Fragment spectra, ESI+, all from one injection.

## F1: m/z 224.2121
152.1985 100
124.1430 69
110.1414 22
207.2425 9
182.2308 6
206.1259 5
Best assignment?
Ion formula C13H26N3+; adduct and structure open. A better scan would help confirm this. Much of the strong signal is not assigned to this ion. tR 89.5 min.

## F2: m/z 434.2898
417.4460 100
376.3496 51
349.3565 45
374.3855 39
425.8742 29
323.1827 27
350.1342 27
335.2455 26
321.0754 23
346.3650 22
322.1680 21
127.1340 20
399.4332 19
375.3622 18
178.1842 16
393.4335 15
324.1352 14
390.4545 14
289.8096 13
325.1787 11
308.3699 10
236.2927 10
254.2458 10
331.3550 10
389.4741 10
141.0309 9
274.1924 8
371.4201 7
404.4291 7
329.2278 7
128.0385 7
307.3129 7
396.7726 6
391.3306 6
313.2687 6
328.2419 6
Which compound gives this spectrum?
Ion formula probably C25H40NO5+. A better scan would help confirm this. Much of the strong signal is not assigned to this ion. tR 89.7 min.

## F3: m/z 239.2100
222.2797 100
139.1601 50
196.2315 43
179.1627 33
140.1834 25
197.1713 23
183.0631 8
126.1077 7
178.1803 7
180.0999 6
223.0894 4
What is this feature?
Ion formula C14H27N2O+; adduct and structure open. A better scan would help confirm this. Much of the strong signal is not assigned to this ion. tR 89.5 min.

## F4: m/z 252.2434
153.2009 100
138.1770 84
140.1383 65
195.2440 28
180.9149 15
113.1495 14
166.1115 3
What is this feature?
Ion formula C15H30N3+; adduct and structure open. A better scan would help confirm this. Much of the strong signal is not assigned to this ion. tR 89.7 min.

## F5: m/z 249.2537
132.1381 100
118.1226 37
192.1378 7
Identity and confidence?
Small ions: 132.1381 C7H18NO+, 118.1226 C6H16NO+. No confident formula. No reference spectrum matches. tR 89.4 min.

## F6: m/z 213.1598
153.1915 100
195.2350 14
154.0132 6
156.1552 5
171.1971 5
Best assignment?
Ion formula probably C11H21N2O2+. Much of the strong signal is not assigned to this ion. tR 89.4 min.

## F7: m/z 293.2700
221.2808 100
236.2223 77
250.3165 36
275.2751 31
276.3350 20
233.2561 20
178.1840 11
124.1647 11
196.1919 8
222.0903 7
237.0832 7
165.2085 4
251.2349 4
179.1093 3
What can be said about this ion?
Ion formula C17H33N4+; adduct and structure open. A better scan would help confirm this. Much of the strong signal is not assigned to this ion. tR 89.6 min.

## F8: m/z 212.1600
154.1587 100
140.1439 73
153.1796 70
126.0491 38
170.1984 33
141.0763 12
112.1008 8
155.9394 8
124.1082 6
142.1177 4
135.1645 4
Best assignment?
No confident formula. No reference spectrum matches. tR 89.5 min.

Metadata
Species: Homo sapiens
Acquired on: LTQ Orbitrap Velos
Run details: treatment: icMERS-CoV infection; method: lipidomics LC-MS/MS positive mode, HSS T3 column, LTQ Orbitrap Velos; material: primary human airway epithelial cells; time: 48 h
Dataset: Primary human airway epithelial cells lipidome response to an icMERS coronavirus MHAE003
